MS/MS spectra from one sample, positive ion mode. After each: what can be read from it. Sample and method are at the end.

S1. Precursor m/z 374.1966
163.0754/100 = C10H11O2+; 149.0598/73 = C9H9O2+; 109.1013/54 = C8H13+; 81.0702/52 = C6H9+; 105.0335/51 = C7H5O+; 95.0856/50 = C7H11+; 93.0698/47 = C7H9+; 107.0857/39 = C8H11+; 83.0858/38 = C6H11+; 121.1015/35; 71.0858/34 = C5H11+; 125.0962/32; 57.0704/30 = C4H9+; 209.1169/29 = C12H17O3+ (C9H11NO2 lost); 67.0546/29 = C5H7+; 133.1012/27 = C10H13+; 69.0702/26 = C5H9+; 123.1169/26 = C9H15+; 97.1015/26 = C7H13+; 99.0440/25 = C5H7O2+; 85.0649/25 = C5H9O+; 99.0806/24 = C6H11O+; 123.0806/24; 119.0856/22 = C9H11+; 111.0804/21 = C7H11O+; 135.1170/21 = C10H15+; 105.0700/20 = C8H9+; 147.1168/20 = C11H15+; 95.0492/19 = C6H7O+; 321.2430/18; 109.0649/18 = C7H9O+; 279.2308/18; 149.1324/17 = C11H17+; 83.0493/16 = C5H7O+; 71.0495/16 = C4H7O+; 127.1119/16 = C8H15O+
Assignment: Likely formula C21H24O5 ([M+NH4]+, ion C21H28NO5+). It comes off at 240 s.

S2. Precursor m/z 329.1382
163.0755/100 = C10H11O2+ (C9H10O3 lost); 149.0599/74 = C9H9O2+ (C10H12O3 lost); 119.0493/37 = C8H7O+; 125.0962/13; 105.0336/11 = C7H5O+; 164.0789/10; 150.0633/7; 55.0183/4 = C3H3O+; 120.0526/3; 293.2106/3; 81.0701/3; 93.0699/3; 95.0856/3; 91.0542/3; 169.1225/3; 275.2003/2; 55.0547/2; 109.1013/2; 67.0546/2; 97.1013/2; 137.0964/2; 151.1118/2
Assignment: [M+H]+ of C19H20O5; best candidate, uncertain: 2-(2-benzoyloxyethoxy)ethyl 4-methylbenzoate, Cc1ccc(C(=O)OCCOCCOC(=O)c2ccccc2)cc1. Class: Benzene and substituted derivatives. It comes off at 240 s.
Possible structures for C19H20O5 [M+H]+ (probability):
- 2-(2-benzoyloxyethoxy)ethyl 4-methylbenzoate, Cc1ccc(C(=O)OCCOCCOC(=O)c2ccccc2)cc1, p=0.60
- not listed, p=0.40

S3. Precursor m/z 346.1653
163.0756/100 = C10H11O2+ (C9H13NO3 lost); 149.0600/75 = C9H9O2+ (C10H15NO3 lost); 119.0493/24 = C8H7O+; 164.0789/11; 150.0633/8; 105.0336/6 = C7H5O+; 81.0701/3; 83.0857/3; 95.0856/3; 120.0526/2; 69.0703/2
Assignment: Tentatively 2-(2-benzoyloxyethoxy)ethyl 4-methylbenzoate, Cc1ccc(C(=O)OCCOCCOC(=O)c2ccccc2)cc1 or a related isomer (C19H20O5, [M+NH4]+). Class: Benzene and substituted derivatives. It comes off at 240 s.
Possible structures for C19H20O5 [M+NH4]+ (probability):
- 2-(2-benzoyloxyethoxy)ethyl 4-methylbenzoate, Cc1ccc(C(=O)OCCOCCOC(=O)c2ccccc2)cc1, p=0.39
- Cc1cccc(C(=O)OCCOCCOC(=O)c2ccccc2)c1 (in silico), p=0.04
- not listed, p=0.57

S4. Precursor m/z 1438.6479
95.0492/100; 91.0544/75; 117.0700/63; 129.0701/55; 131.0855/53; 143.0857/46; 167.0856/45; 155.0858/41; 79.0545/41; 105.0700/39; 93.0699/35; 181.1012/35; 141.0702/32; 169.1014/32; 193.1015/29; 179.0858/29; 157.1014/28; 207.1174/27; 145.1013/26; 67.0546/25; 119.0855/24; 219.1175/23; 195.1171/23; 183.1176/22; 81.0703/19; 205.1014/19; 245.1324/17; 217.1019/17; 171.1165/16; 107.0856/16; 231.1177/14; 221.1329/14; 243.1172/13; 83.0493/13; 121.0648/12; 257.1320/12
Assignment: Low-mass fragments fit 171.1165 C13H15+, 169.1014 C13H13+, 157.1014 C12H13+, 155.0858 C12H11+, 145.1013 C11H13+, 143.0857 C11H11+, 141.0702 C11H9+, 131.0855 C10H11+, 129.0701 C10H9+, 119.0855 C9H11+, 117.0700 C9H9+, 107.0856 C8H11+, 105.0700 C8H9+, 93.0699 C7H9+, 91.0544 C7H7+, 81.0703 C6H9+, 79.0545 C6H7+, 67.0546 C5H7+. Often a marker: 91.0544 (benzyl or tropylium); isomers are possible. It comes off at 242 s.

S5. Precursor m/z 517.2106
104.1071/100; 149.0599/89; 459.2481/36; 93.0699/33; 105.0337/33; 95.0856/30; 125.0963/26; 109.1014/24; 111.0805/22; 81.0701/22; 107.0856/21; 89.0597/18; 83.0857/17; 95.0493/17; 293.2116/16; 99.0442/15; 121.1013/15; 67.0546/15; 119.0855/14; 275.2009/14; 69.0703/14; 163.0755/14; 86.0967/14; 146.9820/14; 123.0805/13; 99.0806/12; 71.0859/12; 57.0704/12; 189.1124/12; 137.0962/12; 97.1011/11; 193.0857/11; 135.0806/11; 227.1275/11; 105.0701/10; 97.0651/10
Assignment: Low-mass fragments fit 119.0855 C9H11+, 109.1014 C8H13+, 107.0856 C8H11+, 105.0701 C8H9+, 104.1071 C5H14NO+, 97.1011 C7H13+, 95.0856 C7H11+, 93.0699 C7H9+, 89.0597 C4H9O2+, 86.0967 C5H12N+, 83.0857 C6H11+, 81.0701 C6H9+, 71.0859 C5H11+, 69.0703 C5H9+, 67.0546 C5H7+, 57.0704 C4H9+. Often a marker: 104.1071 (choline), 89.0597 (polyethylene glycol unit); isomers are possible. It comes off at 242 s.

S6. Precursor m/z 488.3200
93.0700/100 = C7H9+; 59.0496/41 = C3H7O+; 111.0806/30 = C7H11O+; 91.0543/23 = C7H7+; 95.0856/22 = C7H11+; 125.0962/17; 81.0701/15 = C6H9+; 83.0857/15 = C6H11+; 107.0856/13 = C8H11+; 109.1012/12 = C8H13+; 95.0493/12 = C6H7O+; 55.0548/11 = C4H7+; 277.2160/10 = C18H29O2+; 99.0805/10 = C6H11O+; 97.1013/10 = C7H13+; 189.1123/10 = C9H17O4+; 121.1015/8; 71.0859/8 = C5H11+; 55.0184/8 = C3H3O+; 69.0702/8 = C5H9+; 135.1167/7 = C10H15+; 67.0545/7 = C5H7+; 94.0734/7; 447.3462/7; 147.1168/7 = C11H15+; 213.1117/7 = C11H17O4+; 133.1013/6 = C10H13+; 101.0598/6 = C5H9O2+; 119.0856/6 = C9H11+; 83.0494/6 = C5H7O+; 79.0545/6 = C6H7+; 97.0649/6 = C6H9O+; 109.0650/5 = C7H9O+; 151.1119/5 = C10H15O+; 123.0805/5; 149.0962/5 = C10H13O+
Assignment: Tentative composition C25H46NO8+. This ion alone may not settle the call. It comes off at 243 s.

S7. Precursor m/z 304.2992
304.2995/100 = C21H38N+ (precursor); 91.0543/57 = C7H7+; 212.2376/28 = C14H30N+ (C7H8 lost); 58.0656/19 = C3H8N+; 213.2411/5; 95.0855/4 = C7H11+; 92.0575/3; 69.0703/3 = C5H9+; 107.0856/3 = C8H11+ (C13H27N lost); 113.0596/3; 89.0235/3; 81.0702/3 = C6H9+; 71.0858/3 = C5H11+; 93.0700/2 = C7H9+; 109.1012/2 = C8H13+ (C13H25N lost); 121.1013/2; 67.0546/2; 135.1167/2; 145.1013/2; 133.1012/2; 57.0703/2; 161.0553/2; 135.0807/2; 99.0803/2; 123.0804/2; 109.0647/2; 97.1011/2; 119.0853/1; 83.0854/1; 105.0698/1
Assignment: Tentatively Benzododecinium, CCCCCCCCCCCC[N+](C)(C)Cc1ccccc1 or a related isomer (C21H38N, [M]+). It comes off at 243 s.
Possible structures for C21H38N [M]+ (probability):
- Benzododecinium, CCCCCCCCCCCC[N+](C)(C)Cc1ccccc1, p=0.52
- not listed, p=0.48

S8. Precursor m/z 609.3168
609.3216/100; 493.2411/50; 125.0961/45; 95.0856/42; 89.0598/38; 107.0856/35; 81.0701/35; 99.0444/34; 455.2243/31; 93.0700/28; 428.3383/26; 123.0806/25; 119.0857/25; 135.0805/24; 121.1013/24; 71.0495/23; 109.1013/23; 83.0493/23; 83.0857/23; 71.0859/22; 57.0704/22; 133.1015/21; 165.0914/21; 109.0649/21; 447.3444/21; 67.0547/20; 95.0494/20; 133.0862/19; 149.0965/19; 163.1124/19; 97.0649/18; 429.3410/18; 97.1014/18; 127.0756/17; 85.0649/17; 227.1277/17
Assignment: Low-mass fragments fit 163.1124 C11H15O+, 133.1015 C10H13+, 119.0857 C9H11+, 109.1013 C8H13+, 107.0856 C8H11+, 97.1014 C7H13+, 95.0856 C7H11+, 93.0700 C7H9+, 89.0598 C4H9O2+, 83.0857 C6H11+, 81.0701 C6H9+, 71.0859 C5H11+, 67.0547 C5H7+, 57.0704 C4H9+. Often a marker: 89.0598 (polyethylene glycol unit); isomers are possible. It comes off at 243 s.

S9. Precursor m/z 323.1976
137.0000/100 = C3H6O4P+ (C12H26O lost); 211.0732/22 = C7H16O5P+ (C8H16 lost); 155.0105/15 = C3H8O5P+ (C12H24 lost); 267.1356/8 = C11H24O5P+ (C4H8 lost); 71.0859/6 = C5H11+; 193.0627/5 = C7H14O4P+ (C8H18O lost); 99.0805/4; 206.1543/4; 138.0033/3; 109.0050/3; 153.0912/2
Assignment: [M+H]+ of C15H31O5P, probably butyl 3-dibutoxyphosphorylpropanoate, CCCCOC(=O)CCP(=O)(OCCCC)OCCCC. It comes off at 244 s.
Possible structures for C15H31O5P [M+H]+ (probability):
- butyl 3-dibutoxyphosphorylpropanoate, CCCCOC(=O)CCP(=O)(OCCCC)OCCCC, p=0.72
- not listed, p=0.28

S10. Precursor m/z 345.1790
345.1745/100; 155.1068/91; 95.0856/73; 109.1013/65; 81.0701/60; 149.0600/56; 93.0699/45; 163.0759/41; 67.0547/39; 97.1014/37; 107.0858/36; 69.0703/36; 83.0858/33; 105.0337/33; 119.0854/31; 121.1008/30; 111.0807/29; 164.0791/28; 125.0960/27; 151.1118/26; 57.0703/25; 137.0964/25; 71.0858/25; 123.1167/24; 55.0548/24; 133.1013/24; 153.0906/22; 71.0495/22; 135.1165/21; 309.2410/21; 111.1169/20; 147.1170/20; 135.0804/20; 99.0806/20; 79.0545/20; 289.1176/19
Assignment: Candidate ion formulas, none certain: C19H25N2O4+ (100% of fragment height). Mass differences fit C4H8 to 289.1176. Low-mass fragments fit 147.1170 C11H15+, 135.1165 C10H15+, 133.1013 C10H13+, 123.1167 C9H15+, 119.0854 C9H11+, 111.1169 C8H15+, 109.1013 C8H13+, 107.0858 C8H11+, 97.1014 C7H13+, 95.0856 C7H11+, 93.0699 C7H9+, 83.0858 C6H11+, 81.0701 C6H9+, 79.0545 C6H7+, 71.0858 C5H11+, 69.0703 C5H9+, 67.0547 C5H7+, 57.0703 C4H9+, 55.0548 C4H7+. It comes off at 244 s.

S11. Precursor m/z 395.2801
395.2818/100 = C23H39O5+ (precursor); 163.0756/88 = C10H11O2+; 95.0856/63 = C7H11+; 81.0701/61 = C6H9+; 109.1013/51 = C8H13+; 71.0859/46 = C5H11+; 59.0496/46 = C3H7O+; 107.0856/45 = C8H11+; 121.1013/44; 93.0701/43 = C7H9+; 99.0805/33 = C6H11O+; 133.1014/32 = C10H13+; 199.1330/32 = C11H19O3+ (C12H20O2 lost); 99.0441/32 = C5H7O2+; 69.0701/30 = C5H9+; 57.0705/30 = C4H9+; 113.0962/29 = C7H13O+; 97.0650/29 = C6H9O+; 141.0916/28 = C8H13O2+; 125.0963/27; 135.1170/26 = C10H15+; 67.0546/26 = C5H7+; 151.1118/25 = C10H15O+; 85.0649/23 = C5H9O+; 123.0804/23; 109.0650/23 = C7H9O+; 119.0855/23 = C9H11+; 147.1172/22 = C11H15+; 89.0599/21; 105.0698/21 = C8H9+; 83.0856/21 = C6H11+; 105.0335/21 = C7H5O+; 111.0804/19 = C7H11O+; 113.0598/19 = C6H9O2+; 163.1116/19 = C11H15O+; 125.0596/19 = C7H9O2+
Assignment: The ion is C23H39O5+. This scan alone may not settle the call. It comes off at 244 s.

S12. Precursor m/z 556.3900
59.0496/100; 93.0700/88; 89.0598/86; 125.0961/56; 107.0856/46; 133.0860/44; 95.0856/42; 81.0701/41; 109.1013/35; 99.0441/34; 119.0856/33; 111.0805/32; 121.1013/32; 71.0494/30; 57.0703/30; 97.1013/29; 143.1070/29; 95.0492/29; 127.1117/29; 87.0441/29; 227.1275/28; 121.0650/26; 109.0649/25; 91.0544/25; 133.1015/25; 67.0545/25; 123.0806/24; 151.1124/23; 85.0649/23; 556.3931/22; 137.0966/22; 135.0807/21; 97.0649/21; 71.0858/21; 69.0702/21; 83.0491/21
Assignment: Low-mass fragments fit 151.1124 C10H15O+, 133.1015 C10H13+, 119.0856 C9H11+, 109.1013 C8H13+, 107.0856 C8H11+, 97.1013 C7H13+, 95.0856 C7H11+, 93.0700 C7H9+, 91.0544 C7H7+, 89.0598 C4H9O2+, 87.0441 C4H7O2+, 81.0701 C6H9+, 71.0858 C5H11+, 69.0702 C5H9+, 67.0545 C5H7+, 59.0496 C3H7O+, 57.0703 C4H9+. Often a marker: 91.0544 (benzyl or tropylium), 89.0598 (polyethylene glycol unit); isomers are possible. It comes off at 244 s.

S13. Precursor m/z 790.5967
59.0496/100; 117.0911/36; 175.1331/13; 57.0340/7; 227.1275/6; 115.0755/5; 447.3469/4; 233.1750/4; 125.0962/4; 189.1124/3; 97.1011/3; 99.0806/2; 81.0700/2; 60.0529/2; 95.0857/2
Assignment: Low-mass fragments fit 59.0496 C3H7O+, 57.0340 C3H5O+. It comes off at 244 s.

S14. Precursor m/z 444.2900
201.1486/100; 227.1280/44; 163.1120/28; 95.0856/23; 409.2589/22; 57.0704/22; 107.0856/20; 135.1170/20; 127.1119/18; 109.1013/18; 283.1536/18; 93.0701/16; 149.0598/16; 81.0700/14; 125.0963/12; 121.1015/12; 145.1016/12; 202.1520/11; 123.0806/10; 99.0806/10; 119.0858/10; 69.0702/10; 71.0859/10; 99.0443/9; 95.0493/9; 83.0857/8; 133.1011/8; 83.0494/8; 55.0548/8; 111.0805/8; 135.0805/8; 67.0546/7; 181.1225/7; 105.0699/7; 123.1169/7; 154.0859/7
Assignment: Low-mass fragments fit 145.1016 C11H13+, 135.1170 C10H15+, 133.1011 C10H13+, 123.1169 C9H15+, 119.0858 C9H11+, 109.1013 C8H13+, 107.0856 C8H11+, 105.0699 C8H9+, 95.0856 C7H11+, 93.0701 C7H9+, 83.0857 C6H11+, 81.0700 C6H9+, 71.0859 C5H11+, 69.0702 C5H9+, 67.0546 C5H7+, 57.0704 C4H9+, 55.0548 C4H7+. It comes off at 245 s.

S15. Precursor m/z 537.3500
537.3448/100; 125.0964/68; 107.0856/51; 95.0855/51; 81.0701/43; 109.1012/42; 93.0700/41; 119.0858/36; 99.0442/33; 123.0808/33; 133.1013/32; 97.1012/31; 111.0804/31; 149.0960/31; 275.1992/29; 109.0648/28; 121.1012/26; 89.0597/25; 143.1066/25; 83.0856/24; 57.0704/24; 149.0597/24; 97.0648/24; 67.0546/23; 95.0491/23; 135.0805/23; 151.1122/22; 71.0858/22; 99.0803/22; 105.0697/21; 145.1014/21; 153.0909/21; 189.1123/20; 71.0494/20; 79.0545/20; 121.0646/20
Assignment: Low-mass fragments fit 145.1014 C11H13+, 133.1013 C10H13+, 119.0858 C9H11+, 109.1012 C8H13+, 107.0856 C8H11+, 105.0697 C8H9+, 97.1012 C7H13+, 95.0855 C7H11+, 93.0700 C7H9+, 89.0597 C4H9O2+, 83.0856 C6H11+, 81.0701 C6H9+, 79.0545 C6H7+, 71.0858 C5H11+, 67.0546 C5H7+, 57.0704 C4H9+. Often a marker: 89.0597 (polyethylene glycol unit); isomers are possible. It comes off at 245 s.

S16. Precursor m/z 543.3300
125.0962/100; 95.0856/84 = C7H11+; 99.0442/72 = C5H7O2+; 81.0701/68 = C6H9+; 93.0701/66 = C7H9+; 227.1277/65 = C12H19O4+; 109.1014/64 = C8H13+; 89.0598/61; 97.1013/60 = C7H13+; 107.0856/60 = C8H11+; 133.1011/47 = C10H13+; 121.1013/47; 127.1119/41 = C8H15O+; 83.0857/40 = C6H11+; 55.0547/40 = C4H7+; 123.0803/40; 119.0857/39 = C9H11+; 149.0962/39 = C10H13O+; 71.0859/39 = C5H11+; 59.0496/37 = C3H7O+; 153.0912/37 = C9H13O2+; 71.0495/37 = C4H7O+; 57.0704/36 = C4H9+; 69.0702/35 = C5H9+; 111.0804/34 = C7H11O+; 543.3338/34 = C30H48NaO7+ (precursor); 79.0544/33 = C6H7+; 189.1122/33 = C9H17O4+; 143.1066/33 = C8H15O2+; 163.1121/33 = C11H15O+; 67.0546/32 = C5H7+; 133.0858/31; 135.1169/31 = C10H15+; 147.1170/30 = C11H15+; 159.1168/29 = C12H15+; 135.0806/29 = C9H11O+
Assignment: Tentative composition C30H48NaO7+. This ion alone may not settle the call. It comes off at 245 s.

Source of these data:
Organism or sample type: Homo sapiens
Acquired on: Q Exactive
Study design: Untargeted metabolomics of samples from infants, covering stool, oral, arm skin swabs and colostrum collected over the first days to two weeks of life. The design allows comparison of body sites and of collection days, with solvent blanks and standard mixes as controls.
Material: arm skin swab
Time: day 0
Extract: ethanol-water (9:1)
Method: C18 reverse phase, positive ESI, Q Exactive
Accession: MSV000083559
